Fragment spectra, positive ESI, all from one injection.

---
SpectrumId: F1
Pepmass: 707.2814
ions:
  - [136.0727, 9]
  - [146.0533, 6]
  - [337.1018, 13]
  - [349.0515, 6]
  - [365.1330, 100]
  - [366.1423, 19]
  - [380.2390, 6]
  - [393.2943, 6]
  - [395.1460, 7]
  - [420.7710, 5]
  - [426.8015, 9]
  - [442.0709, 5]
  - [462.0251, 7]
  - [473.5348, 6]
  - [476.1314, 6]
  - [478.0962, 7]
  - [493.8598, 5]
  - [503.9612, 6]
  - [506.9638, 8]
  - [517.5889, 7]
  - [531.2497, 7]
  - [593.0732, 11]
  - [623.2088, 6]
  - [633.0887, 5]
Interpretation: Tentatively Di(propylene glycol) dibenzoate, CC(COCC(C)OC(=O)c1ccccc1)OC(=O)c1ccccc1 or a related isomer (C20H22O5, [2M+Na]+). Another ion of the same compound would help confirm this. (p = 0.62). tR 103 s.

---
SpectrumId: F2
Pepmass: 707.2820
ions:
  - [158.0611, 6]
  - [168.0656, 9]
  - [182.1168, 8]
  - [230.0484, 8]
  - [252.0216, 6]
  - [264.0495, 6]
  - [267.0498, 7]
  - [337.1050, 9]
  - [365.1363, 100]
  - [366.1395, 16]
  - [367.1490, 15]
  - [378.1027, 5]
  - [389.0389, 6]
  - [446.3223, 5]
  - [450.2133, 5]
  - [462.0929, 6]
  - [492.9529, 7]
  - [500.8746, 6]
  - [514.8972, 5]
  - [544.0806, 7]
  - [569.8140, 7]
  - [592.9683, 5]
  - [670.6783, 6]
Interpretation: Tentatively Di(propylene glycol) dibenzoate, CC(COCC(C)OC(=O)c1ccccc1)OC(=O)c1ccccc1 (C20H22O5, [2M+Na]+). Another ion of the same compound would help confirm this. (p = 0.51). tR 135 s.

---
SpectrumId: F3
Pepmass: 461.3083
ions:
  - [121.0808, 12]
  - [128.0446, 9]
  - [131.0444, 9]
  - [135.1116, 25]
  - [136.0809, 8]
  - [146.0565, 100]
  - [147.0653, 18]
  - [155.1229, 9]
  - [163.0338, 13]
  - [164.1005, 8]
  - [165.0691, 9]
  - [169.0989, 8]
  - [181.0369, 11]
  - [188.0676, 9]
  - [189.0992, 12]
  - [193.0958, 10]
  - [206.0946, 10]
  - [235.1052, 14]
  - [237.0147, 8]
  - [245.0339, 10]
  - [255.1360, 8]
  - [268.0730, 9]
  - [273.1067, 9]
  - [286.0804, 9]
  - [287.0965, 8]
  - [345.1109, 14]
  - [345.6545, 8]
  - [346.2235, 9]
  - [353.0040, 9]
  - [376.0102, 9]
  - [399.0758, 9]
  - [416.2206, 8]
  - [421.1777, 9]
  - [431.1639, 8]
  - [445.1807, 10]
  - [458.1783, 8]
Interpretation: Ion formula probably C24H45O8+. This scan alone may not settle the call. tR 203 s.

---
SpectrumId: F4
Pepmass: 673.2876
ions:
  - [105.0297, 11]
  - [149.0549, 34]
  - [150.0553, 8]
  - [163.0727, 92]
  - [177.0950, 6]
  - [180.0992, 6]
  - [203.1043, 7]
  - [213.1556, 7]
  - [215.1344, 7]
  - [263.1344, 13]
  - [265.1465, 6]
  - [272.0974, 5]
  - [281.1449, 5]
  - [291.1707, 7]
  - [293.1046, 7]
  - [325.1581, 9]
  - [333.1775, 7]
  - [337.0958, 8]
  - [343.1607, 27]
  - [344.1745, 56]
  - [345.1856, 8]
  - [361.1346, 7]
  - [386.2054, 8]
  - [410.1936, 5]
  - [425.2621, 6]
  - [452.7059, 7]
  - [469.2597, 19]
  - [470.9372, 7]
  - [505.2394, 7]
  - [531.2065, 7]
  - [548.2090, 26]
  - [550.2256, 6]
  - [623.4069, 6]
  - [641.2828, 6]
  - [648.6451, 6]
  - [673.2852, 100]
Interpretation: No confident formula. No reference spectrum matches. tR 241 s.

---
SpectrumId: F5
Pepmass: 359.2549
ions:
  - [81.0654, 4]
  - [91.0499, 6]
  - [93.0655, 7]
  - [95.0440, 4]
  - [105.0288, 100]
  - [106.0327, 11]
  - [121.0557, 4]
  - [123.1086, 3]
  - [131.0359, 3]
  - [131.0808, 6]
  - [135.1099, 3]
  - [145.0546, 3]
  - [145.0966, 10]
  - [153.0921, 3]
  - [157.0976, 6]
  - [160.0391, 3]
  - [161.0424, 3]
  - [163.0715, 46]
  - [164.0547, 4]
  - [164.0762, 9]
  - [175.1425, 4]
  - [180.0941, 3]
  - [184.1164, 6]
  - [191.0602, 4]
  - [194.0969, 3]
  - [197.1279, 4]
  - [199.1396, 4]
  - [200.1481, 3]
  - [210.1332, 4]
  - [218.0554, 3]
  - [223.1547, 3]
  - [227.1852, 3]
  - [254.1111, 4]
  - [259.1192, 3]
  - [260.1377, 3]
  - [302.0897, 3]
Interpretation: Candidate ion formulas, none certain: C21H36NaO3+, score 0.08. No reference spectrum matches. tR 275 s.

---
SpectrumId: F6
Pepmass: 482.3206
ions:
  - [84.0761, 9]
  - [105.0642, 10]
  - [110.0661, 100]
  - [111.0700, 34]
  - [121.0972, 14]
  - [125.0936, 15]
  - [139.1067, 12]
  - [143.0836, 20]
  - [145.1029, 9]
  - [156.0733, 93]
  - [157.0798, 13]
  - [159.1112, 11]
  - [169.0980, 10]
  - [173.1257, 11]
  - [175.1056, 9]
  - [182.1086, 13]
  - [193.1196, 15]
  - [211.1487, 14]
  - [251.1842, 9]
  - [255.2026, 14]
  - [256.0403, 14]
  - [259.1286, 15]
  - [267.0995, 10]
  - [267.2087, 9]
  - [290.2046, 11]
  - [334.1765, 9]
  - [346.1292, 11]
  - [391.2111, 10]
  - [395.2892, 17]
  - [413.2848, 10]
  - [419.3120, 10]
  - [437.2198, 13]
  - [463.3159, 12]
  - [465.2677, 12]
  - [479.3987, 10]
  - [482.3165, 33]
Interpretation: By mass alone: 143.0836 C11H11+, 105.0642 C3H9N2O2+. No confident formula. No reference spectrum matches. tR 280 s.

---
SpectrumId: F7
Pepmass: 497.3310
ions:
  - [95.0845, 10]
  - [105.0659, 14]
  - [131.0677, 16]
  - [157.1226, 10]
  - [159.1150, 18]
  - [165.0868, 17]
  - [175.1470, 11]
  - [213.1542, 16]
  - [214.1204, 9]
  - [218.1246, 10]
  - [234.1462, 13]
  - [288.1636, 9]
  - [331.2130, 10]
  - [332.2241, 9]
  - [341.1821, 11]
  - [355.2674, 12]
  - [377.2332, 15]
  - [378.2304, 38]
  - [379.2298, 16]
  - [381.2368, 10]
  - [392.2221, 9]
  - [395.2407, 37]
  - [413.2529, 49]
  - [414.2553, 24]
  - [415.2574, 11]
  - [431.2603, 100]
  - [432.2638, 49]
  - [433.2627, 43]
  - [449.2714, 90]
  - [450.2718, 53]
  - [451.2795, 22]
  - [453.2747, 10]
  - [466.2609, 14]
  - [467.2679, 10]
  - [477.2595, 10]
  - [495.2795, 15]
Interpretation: Ion formula probably C24H49O10+. Another ion of the same compound would help confirm this. tR 302 s.

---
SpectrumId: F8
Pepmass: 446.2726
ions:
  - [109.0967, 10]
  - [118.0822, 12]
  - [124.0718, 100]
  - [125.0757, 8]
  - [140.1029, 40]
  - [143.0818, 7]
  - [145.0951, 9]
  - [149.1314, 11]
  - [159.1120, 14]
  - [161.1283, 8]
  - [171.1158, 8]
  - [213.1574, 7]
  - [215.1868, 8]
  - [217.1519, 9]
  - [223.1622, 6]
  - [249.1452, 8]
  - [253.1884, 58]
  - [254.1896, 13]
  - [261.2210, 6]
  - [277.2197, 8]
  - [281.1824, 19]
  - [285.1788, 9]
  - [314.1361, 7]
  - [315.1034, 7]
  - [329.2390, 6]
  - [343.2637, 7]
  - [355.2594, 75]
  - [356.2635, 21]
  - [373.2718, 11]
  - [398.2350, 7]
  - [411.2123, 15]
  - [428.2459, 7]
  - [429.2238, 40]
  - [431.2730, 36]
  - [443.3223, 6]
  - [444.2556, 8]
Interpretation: By mass alone: 171.1158 C13H15+, 149.1314 C11H17+, 145.0951 C6H13N2O2+. No confident formula. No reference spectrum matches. tR 306 s.

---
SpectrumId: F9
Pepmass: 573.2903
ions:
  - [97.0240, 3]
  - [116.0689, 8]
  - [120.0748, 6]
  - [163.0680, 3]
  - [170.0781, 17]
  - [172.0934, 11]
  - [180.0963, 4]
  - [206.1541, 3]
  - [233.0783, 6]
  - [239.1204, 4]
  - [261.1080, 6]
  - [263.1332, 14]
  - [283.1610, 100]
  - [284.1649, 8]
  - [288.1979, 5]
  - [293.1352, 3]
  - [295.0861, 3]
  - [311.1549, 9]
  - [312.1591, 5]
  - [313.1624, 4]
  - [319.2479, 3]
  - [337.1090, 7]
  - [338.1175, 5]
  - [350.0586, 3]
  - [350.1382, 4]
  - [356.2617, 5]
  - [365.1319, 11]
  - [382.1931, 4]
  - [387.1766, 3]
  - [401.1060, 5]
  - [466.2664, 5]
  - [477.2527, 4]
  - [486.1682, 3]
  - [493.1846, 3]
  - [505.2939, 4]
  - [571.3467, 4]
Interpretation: Main product ions: 283.1610 C14H23N2O4+, 116.0689 C5H10NO2+. Ion formula probably C29H41N4O8+. (p = 0.52). tR 309 s.

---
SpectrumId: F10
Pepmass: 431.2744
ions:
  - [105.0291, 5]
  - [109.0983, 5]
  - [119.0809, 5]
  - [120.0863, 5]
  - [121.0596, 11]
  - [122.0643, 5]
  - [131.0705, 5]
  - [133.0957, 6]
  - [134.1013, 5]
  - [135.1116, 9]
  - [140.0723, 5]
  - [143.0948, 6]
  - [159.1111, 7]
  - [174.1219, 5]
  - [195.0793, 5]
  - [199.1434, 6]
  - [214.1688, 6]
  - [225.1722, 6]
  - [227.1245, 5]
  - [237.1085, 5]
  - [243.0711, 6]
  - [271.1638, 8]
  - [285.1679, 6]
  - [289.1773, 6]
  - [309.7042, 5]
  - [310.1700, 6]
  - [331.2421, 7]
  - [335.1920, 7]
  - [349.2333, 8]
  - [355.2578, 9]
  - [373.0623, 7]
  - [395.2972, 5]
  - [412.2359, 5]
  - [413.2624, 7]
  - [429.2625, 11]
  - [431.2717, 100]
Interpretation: Neutral losses: H2O to 413.2624. Ion formula probably C24H40NaO5+. Another ion of the same compound would help confirm this. tR 315 s.

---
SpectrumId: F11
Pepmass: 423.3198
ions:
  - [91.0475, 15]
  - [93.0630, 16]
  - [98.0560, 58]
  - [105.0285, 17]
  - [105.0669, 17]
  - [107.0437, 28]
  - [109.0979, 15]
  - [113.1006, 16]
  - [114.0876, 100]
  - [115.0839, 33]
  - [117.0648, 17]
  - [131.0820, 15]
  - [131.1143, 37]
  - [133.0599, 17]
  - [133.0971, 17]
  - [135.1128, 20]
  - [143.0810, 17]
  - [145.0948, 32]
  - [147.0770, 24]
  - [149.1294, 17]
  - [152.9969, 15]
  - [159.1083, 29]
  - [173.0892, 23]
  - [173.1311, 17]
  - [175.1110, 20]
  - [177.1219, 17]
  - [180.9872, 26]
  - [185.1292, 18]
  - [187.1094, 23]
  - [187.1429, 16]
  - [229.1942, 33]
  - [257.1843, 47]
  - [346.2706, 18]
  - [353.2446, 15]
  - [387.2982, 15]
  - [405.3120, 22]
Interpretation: By mass alone: 173.1311 C13H17+, 145.0948 C6H13N2O2+. No confident formula. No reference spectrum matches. tR 321 s.

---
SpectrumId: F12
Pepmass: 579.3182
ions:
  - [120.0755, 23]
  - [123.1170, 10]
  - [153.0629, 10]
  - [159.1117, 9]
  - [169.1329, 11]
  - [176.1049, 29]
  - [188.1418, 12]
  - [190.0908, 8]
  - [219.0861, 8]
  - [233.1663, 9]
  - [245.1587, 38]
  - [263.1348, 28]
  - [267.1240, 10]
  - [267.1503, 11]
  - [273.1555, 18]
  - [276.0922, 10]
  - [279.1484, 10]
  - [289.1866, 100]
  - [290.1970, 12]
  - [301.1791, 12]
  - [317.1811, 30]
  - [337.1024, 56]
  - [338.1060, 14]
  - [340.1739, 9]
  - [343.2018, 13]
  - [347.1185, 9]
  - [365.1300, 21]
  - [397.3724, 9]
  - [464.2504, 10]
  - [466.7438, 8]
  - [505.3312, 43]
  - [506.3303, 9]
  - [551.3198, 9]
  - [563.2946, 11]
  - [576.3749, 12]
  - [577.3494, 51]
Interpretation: Fragment formulas: 505.3312 C27H45N4O5+, 317.1811 C18H25N2O3+, 289.1866 C17H25N2O2+, 263.1348 C14H19N2O3+, 245.1587 C10H21N4O3+, 176.1049 C11H14NO+. Ion formula probably C29H47N4O6S+. (p = 0.58). tR 325 s.
Structure candidates for C29H46N4O6S [M+H]+, most likely first: CC(=O)NC(CCc1ccccc1)C(=O)NC(CC(C)C)C(=O)NC(C)C(=O)NC(C=CS(C)(=O)=O)CC(C)C (34%); not listed (66%)

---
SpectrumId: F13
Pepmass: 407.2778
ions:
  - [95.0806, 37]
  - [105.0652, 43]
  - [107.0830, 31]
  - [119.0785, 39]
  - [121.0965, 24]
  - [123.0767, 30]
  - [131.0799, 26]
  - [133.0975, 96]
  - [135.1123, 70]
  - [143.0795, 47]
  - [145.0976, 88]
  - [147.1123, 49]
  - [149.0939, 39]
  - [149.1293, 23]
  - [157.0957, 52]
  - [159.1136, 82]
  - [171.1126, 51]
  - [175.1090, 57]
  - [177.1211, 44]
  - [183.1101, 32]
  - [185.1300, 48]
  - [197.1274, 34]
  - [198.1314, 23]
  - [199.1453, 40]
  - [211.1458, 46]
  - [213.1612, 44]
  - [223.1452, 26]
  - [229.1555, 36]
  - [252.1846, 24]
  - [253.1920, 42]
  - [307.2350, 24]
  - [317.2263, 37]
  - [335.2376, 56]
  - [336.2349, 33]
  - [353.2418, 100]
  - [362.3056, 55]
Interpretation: Neutral losses: 3 H2O to 353.2418. Assigned ions: 353.2418 C24H33O2+, 211.1458 C16H19+, 185.1300 C14H17+, 175.1090 C12H15O+. Ion formula C24H39O5+; adduct and structure open. Some main peaks are unassigned, so the spectrum may be mixed. tR 326 s.

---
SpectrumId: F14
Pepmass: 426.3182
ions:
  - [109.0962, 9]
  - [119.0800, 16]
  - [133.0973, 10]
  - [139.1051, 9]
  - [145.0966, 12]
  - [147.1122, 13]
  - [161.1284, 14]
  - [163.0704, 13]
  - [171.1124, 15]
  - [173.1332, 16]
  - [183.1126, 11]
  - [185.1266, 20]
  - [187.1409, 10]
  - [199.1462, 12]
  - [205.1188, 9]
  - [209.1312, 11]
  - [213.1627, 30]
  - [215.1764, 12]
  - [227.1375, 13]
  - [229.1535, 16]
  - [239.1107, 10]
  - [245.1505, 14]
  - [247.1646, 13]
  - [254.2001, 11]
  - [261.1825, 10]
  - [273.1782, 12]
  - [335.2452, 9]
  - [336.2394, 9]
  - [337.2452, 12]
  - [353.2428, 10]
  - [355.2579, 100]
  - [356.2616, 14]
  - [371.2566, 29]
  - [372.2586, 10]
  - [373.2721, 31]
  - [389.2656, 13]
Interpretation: Peaks explained: 373.2721 C24H37O3+, 355.2579 C24H35O2+, 215.1764 C16H23+, 213.1627 C16H21+, 209.1312 C16H17+, 199.1462 C15H19+. [M+NH4]+ of C24H40O5; probably cholic acid, CC(CCC(=O)O)C1CCC2C3C(O)CC4CC(O)CCC4(C)C3CC(O)C12C or a near isomer. Some main peaks are unassigned, so the spectrum may be mixed. tR 327 s.

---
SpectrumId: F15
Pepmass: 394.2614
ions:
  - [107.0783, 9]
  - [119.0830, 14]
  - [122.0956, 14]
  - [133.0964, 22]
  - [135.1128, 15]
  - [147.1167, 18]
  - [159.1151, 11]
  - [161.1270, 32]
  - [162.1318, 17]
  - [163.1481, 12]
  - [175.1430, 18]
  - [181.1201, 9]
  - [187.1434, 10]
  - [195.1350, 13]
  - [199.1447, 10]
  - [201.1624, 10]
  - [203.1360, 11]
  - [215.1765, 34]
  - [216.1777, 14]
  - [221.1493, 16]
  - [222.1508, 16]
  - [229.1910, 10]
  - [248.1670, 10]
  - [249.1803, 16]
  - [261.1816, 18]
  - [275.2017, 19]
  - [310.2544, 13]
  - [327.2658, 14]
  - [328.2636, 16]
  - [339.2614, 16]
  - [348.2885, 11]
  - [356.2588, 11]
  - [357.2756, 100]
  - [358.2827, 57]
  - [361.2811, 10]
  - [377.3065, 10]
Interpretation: Neutral losses: HCl to 358.2827. By mass alone: 159.1151 C12H15+, 122.0956 C8H12N+. No confident formula. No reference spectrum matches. tR 340 s.

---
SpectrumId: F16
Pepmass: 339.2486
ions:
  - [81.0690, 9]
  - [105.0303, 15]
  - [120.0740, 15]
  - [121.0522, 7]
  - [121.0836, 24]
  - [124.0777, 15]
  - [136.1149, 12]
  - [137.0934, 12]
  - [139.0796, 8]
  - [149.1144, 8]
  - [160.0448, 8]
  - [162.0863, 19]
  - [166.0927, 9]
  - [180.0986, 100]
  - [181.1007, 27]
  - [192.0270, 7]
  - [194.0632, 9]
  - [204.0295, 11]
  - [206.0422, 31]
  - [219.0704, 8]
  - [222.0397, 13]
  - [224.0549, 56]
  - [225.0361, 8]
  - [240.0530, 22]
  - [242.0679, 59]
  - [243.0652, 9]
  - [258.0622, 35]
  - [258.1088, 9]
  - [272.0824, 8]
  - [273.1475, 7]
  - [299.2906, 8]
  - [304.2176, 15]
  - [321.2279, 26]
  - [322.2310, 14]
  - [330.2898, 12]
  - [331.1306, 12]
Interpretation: By mass alone: 121.0836 C5H13O3+, 81.0690 C6H9+. No confident formula. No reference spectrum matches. tR 341 s.

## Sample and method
Organism: Mus musculus
Instrument: maXis
Preparation in this study: Feces extracted overnight in 70:30 methanol-water, homogenized; C18 HPLC or UPLC with water-acetonitrile 0.1% formic acid gradient; Bruker maXis qTOF, positive-ion data-dependent MS/MS.
Material: feces
Strain: C57BL/6NHsd
Dataset: Letrozole Treated Mice Fecal Metabolome
